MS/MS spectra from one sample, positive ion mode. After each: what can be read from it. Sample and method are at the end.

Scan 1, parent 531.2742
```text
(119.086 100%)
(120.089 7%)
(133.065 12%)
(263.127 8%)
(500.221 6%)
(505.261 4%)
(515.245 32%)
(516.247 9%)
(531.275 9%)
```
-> Ion formula probably C33H39O6+. Another ion of the same compound would help confirm this. Observed at 887 s.
Peak assignments: 119.086: C9H11+; 133.065: C9H9O+; 263.127: C15H19O4+; 515.245: C32H35O6+ (loss of CH4); 531.275: precursor

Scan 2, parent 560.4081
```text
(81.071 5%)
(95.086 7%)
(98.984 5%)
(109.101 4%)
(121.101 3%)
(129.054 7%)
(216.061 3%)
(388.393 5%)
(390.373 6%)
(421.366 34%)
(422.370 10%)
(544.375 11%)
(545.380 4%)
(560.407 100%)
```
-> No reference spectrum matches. No formula scored well. By mass alone: 121.101 C9H13+, 109.101 C8H13+, 95.086 C7H11+, 81.071 C6H9+. Observed at 891 s.

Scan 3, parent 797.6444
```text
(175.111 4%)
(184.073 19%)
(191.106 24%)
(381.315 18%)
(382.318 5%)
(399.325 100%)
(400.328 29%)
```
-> Ion formula probably C54H85O4+. Another ion of the same compound would help confirm this. Observed at 904 s.
Peak assignments: 175.111: C12H15O+; 184.073: C9H12O4+•; 191.106: C12H15O2+; 381.315: C27H41O+; 399.325: C27H43O2+

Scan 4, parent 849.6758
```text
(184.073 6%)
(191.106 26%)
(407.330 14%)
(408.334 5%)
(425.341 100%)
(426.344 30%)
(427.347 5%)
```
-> Ion formula probably C58H89O4+. Observed at 916 s.
Peak assignments: 191.106: C12H15O2+; 407.330: C29H43O+; 425.341: C29H45O2+

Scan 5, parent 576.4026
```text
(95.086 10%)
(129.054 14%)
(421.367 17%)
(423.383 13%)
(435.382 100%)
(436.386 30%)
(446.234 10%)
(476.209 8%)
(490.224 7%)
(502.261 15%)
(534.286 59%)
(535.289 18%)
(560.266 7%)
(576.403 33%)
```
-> Ion formula probably C30H59NO7P+. Observed at 923 s.
Peak assignments: 95.086: C7H11+; 129.054: C6H9O3+; 421.367: C27H49O3+; 423.383: C27H51O3+; 435.382: C28H51O3+; 576.403: precursor

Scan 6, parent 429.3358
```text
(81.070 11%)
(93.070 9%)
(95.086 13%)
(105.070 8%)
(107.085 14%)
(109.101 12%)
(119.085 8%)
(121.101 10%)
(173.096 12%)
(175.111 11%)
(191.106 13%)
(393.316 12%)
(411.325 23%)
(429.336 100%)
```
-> [M+H]+ of C28H44O3; a weak lead is Ergosterol peroxide, CC(C)C(C)C=CC(C)C1CCC2C1(C)CCC1C23C=CC2(CC(O)CCC12C)OO3 or something close to it. Likely class: Steroids and steroid derivatives. Observed at 929 s.
Peak assignments: 81.070: C6H9+; 93.070: C7H9+; 95.086: C7H11+; 105.070: C8H9+; 107.085: C8H11+; 109.101: C8H13+; 119.085: C9H11+; 121.101: C9H13+; 173.096: C12H13O+; 175.111: C12H15O+; 191.106: C12H15O2+; 393.316: C28H41O+ (loss of 2 H2O); 411.325: C28H43O2+ (loss of H2O); 429.336: precursor
Ranked candidates for C28H44O3 [M+H]+: Ergosterol peroxide, CC(C)C(C)C=CC(C)C1CCC2C1(C)CCC1C23C=CC2(CC(O)CCC12C)OO3: 0.27; CC(C)CC=CC(C)C1CCC2C1(C)CCC1C23C=CC2(CC(C)(O)CCC12C)OO3: 0.11; Carcinomedin, C=C1C(=O)CC(O)CC1=CC=C1CCCC2(C)C1CCC2C(C)CCC(C)C(C)(C)O: 0.06; CC(C)C(C)C=CC(C)C1CCC2(C)C1CCC1C3(C)CCC(O)CC34C=CC12OO4: 0.04; CC(C)CC1CC1C(C)C1CCC2C1(C)CCC1C23C=CC2(CC(O)CCC12C)OO3: 0.03; not listed: 0.49

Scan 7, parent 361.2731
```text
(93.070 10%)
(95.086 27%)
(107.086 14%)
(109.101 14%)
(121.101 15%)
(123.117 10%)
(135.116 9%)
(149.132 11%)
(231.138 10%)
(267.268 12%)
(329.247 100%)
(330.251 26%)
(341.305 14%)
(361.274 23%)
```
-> Ion formula probably C23H37O3+. Observed at 931 s.
Peak assignments: 93.070: C7H9+; 95.086: C7H11+; 107.086: C8H11+; 109.101: C8H13+; 121.101: C9H13+; 123.117: C9H15+; 135.116: C10H15+; 149.132: C11H17+; 231.138: C15H19O2+; 329.247: C22H33O2+ (loss of CH4O); 361.274: precursor
Ranked candidates for C23H36O3 [M+H]+: CCC(C=CC(C)C1CCC2C3=CC(=O)OC3(OC)CCC21C)C(C)C: 0.28; not listed: 0.72

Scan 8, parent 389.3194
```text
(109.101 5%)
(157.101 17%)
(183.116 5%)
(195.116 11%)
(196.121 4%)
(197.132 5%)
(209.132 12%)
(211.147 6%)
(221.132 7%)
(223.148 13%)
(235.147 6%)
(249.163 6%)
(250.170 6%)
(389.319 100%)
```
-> Ion formula probably C29H41+. Possibly formed in the source. Observed at 950 s.
Peak assignments: 109.101: C8H13+; 157.101: C12H13+; 183.116: C14H15+; 195.116: C15H15+; 197.132: C15H17+; 209.132: C16H17+; 221.132: C17H17+; 223.148: C17H19+; 235.147: C18H19+; 249.163: C19H21+; 250.170: C19H22+•; 389.319: precursor

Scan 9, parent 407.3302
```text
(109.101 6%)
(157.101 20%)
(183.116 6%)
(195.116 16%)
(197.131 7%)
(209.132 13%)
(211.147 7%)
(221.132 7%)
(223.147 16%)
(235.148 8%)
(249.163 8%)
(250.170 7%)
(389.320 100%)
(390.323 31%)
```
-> Ion formula probably C29H43O+. Likely class: Steroids and steroid derivatives. Observed at 950 s.
Peak assignments: 109.101: C8H13+; 157.101: C12H13+; 183.116: C14H15+; 195.116: C15H15+; 197.131: C15H17+; 209.132: C16H17+; 211.147: C16H19+; 221.132: C17H17+; 223.147: C17H19+; 235.148: C18H19+; 249.163: C19H21+; 389.320: C29H41+ (loss of H2O)

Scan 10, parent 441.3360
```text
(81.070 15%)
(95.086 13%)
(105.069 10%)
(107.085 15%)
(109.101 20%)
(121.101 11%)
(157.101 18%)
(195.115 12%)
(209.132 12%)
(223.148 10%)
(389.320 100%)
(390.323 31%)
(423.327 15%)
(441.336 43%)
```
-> Ion formula C29H45O3+; adduct and structure open. Observed at 950 s.
Peak assignments: 81.070: C6H9+; 95.086: C7H11+; 105.069: C8H9+; 107.085: C8H11+; 109.101: C8H13+; 121.101: C9H13+; 157.101: C12H13+; 195.115: C15H15+; 209.132: C16H17+; 223.148: C17H19+; 423.327: C29H43O2+ (loss of H2O); 441.336: precursor

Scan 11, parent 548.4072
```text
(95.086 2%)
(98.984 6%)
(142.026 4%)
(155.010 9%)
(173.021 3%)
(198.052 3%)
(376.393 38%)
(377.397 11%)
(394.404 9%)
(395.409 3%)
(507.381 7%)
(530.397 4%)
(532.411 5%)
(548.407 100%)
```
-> Likely the lipid LPE O-24:2 (C29H58NO6P, [M+H]+). Observed at 952 s.
Peak assignments: 95.086: C7H11+; 98.984: H4O4P+; 142.026: C2H9NO4P+; 155.010: C3H8O5P+; 173.021: C3H10O6P+; 198.052: C5H13NO5P+; 376.393: C26H50N+; 394.404: C26H52NO+; 507.381: C27H56O6P+ (loss of C2H3N); 530.397: C29H57NO5P+ (loss of H2O); 548.407: precursor

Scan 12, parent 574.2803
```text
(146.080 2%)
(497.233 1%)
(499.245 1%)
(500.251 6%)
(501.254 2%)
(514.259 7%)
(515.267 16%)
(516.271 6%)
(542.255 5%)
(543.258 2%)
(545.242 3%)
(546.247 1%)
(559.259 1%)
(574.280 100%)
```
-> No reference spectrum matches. No formula scored well. Neutral losses: CH4O to 542.255, C2H4O2 to 514.259. By mass alone: 146.080 C6H12NO3+. Observed at 958 s.

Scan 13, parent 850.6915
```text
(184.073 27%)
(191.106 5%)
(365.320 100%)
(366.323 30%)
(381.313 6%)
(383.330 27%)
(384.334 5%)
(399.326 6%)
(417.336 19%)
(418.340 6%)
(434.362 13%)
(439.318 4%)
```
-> Ion formula probably C54H92NO6+. Another ion of the same compound would help confirm this. Observed at 964 s.
Peak assignments: 184.073: C9H12O4+•; 191.106: C12H15O2+; 365.320: C27H41+; 381.313: C27H41O+; 383.330: C27H43O+; 399.326: C27H43O2+; 417.336: C27H45O3+; 434.362: C27H48NO3+; 439.318: C29H43O3+

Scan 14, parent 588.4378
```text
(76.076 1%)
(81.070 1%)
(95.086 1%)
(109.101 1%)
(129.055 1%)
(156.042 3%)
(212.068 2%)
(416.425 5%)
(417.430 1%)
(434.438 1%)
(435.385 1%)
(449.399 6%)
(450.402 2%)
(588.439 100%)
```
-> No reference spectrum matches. No formula scored well. By mass alone: 129.055 C6H9O3+, 109.101 C8H13+, 95.086 C7H11+, 81.070 C6H9+, 76.076 C3H10NO+. Observed at 975 s.

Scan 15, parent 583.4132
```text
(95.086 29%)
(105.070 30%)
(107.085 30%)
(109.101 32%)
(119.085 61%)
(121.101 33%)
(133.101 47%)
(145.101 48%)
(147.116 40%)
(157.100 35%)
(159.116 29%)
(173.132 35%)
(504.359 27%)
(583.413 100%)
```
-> Ion formula probably C40H55O3+. Observed at 977 s.
Peak assignments: 95.086: C7H11+; 105.070: C8H9+; 107.085: C8H11+; 109.101: C8H13+; 119.085: C9H11+; 121.101: C9H13+; 133.101: C10H13+; 145.101: C11H13+; 147.116: C11H15+; 157.100: C12H13+; 159.116: C12H15+; 173.132: C13H17+; 504.359: C34H48O3+•; 583.413: precursor
Ranked candidates for C40H54O3 [M+H]+: Adonixanthin, CC(C=CC=C(C)C=CC1=C(C)CC(O)CC1(C)C)=CC=CC=C(C)C=CC=C(C)C=CC1=C(C)C(=O)C(O)CC1(C)C: 0.13; not listed: 0.87

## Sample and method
Sample origin: Lamellodysidea (sponge)
Extract: dichloromethane-methanol (1:1)
Method: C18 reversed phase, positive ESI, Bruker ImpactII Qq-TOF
Setting: Solomon Islands
Material: frozen sponge tissue
Project: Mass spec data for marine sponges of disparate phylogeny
